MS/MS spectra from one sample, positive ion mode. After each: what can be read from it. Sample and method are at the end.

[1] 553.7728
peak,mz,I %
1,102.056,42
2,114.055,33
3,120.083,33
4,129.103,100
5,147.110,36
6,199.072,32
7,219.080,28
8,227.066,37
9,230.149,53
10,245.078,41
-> Fragments with one fitting formula: 114.055 C5H8NO2+, 102.056 C4H8NO2+. Retention time: 195 s.

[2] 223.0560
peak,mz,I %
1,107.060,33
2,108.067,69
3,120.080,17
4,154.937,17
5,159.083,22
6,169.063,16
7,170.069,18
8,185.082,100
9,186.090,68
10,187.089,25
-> No annotation. Retention time: 41 s.

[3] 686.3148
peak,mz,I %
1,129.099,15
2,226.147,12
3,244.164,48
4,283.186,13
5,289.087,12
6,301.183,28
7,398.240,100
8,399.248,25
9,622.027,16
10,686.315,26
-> Ion C29H48N7O10S+, likely [M+H]+ of C29H47N7O10S; structure open. This scan alone may not settle the call. Retention time: 134 s.
Chance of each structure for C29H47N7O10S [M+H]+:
- 17% CSCCC(NC(C)=O)C(=O)NC(CC(=O)O)C(=O)N1CCCC1C(=O)NCC(=O)N1CCCC1C(=O)NC(CCCCN)C(=O)O (in silico)
- 83% not listed

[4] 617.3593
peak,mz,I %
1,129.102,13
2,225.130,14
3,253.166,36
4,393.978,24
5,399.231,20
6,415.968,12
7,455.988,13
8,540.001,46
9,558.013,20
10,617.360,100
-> Ion C26H49N8O9+, likely [M+H]+ of C26H48N8O9; structure open. This scan alone may not settle the call. Retention time: 185 s.

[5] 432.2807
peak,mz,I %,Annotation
1,110.072,16,
2,120.081,11,
3,133.085,100,C6H13O3+
4,155.082,17,
5,175.110,11,
6,177.113,45,C8H17O4+
7,195.111,14,
8,201.123,14,
9,221.138,11,C10H21O5+
10,415.252,12,C18H39O10+
-> Ion formula C18H42NO10+; adduct and structure open. This scan alone may not settle the call. Retention time: 193 s.

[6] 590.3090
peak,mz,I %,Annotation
1,129.100,100,
2,147.107,24,
3,183.149,28,
4,212.104,26,C12H15NNaO+
5,240.133,30,
6,258.110,28,C13H17NNaO3+
7,276.162,31,
8,313.194,25,
9,336.164,24,C18H26NO3S+
10,355.153,28,
-> Tentative composition C30H49NNaO7S+. This spectrum alone may not be enough to confirm it. Retention time: 168 s.

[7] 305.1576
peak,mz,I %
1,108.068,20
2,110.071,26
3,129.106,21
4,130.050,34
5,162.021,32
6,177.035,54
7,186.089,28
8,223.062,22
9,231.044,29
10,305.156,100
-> Fragments with one fitting formula: 130.050 C5H8NO3+. Retention time: 55 s.

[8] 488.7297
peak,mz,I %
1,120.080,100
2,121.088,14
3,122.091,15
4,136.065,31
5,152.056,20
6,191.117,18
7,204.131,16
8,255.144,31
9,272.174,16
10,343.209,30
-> Unknown. Retention time: 151 s.

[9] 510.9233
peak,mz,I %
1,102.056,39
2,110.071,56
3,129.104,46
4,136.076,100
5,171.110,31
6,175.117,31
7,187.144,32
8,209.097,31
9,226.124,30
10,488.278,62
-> Fragments with one fitting formula: 102.056 C4H8NO2+. Retention time: 177 s.

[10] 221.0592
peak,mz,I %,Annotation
1,107.061,32,C6H7N2+
2,108.068,61,
3,109.071,8,
4,158.076,9,
5,168.056,9,
6,169.062,18,
7,185.083,100,C10H9N4+
8,186.089,99,
9,187.093,19,
10,221.061,33,C10H10ClN4+ (precursor)
-> Ion C10H10ClN4+, likely [M+H]+ of C10H9ClN4; structure open. Retention time: 44 s.
Chance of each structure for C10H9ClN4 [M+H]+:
- 22% 4-N-(6-chloropyridazin-3-yl)benzene-1,4-diamine, Nc1ccc(Nc2ccc(Cl)nn2)cc1
- 78% not listed

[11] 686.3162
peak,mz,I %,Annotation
1,129.099,9,
2,226.152,11,C6H20N5O4+
3,244.166,51,C11H22N3O3+
4,245.165,9,C15H21N2O+
5,270.138,9,
6,301.185,28,
7,302.189,10,
8,398.238,100,
9,399.244,24,
10,686.317,52,C29H48N7O10S+ (precursor)
-> Ion C29H48N7O10S+, likely [M+H]+ of C29H47N7O10S; structure open. Retention time: 141 s.
Chance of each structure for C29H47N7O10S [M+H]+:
- 21% CSCCC(NC(C)=O)C(=O)NC(CC(=O)O)C(=O)N1CCCC1C(=O)NCC(=O)N1CCCC1C(=O)NC(CCCCN)C(=O)O (in silico)
- 79% not listed

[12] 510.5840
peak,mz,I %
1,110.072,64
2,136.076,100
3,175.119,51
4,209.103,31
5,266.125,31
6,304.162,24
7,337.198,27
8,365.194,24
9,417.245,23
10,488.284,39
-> Unknown. Retention time: 188 s.

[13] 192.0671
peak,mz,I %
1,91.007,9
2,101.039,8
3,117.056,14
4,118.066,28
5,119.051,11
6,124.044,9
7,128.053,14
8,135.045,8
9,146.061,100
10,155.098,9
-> Fragments with one fitting formula: 118.066 C8H8N+, 101.039 C8H5+. Retention time: 103 s.

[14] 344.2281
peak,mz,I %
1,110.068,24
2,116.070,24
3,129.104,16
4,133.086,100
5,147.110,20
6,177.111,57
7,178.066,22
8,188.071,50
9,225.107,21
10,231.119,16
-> Tentative composition C14H34NO8+. This scan alone may not settle the call. Some main peaks are unassigned, so the spectrum may be mixed. Retention time: 159 s.

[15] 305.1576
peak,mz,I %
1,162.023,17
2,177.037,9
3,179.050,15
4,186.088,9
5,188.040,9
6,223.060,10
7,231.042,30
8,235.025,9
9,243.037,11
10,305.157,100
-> Unknown. Retention time: 65 s.

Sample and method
Source: Homo sapiens
Mass spectrometer: maXis
Preparation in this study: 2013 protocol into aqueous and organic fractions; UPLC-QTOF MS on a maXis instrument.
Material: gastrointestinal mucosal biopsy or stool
Method: aqueous extract, maXis
Dataset: Human dataset
Keywords: Human, Gastrointestinal tract
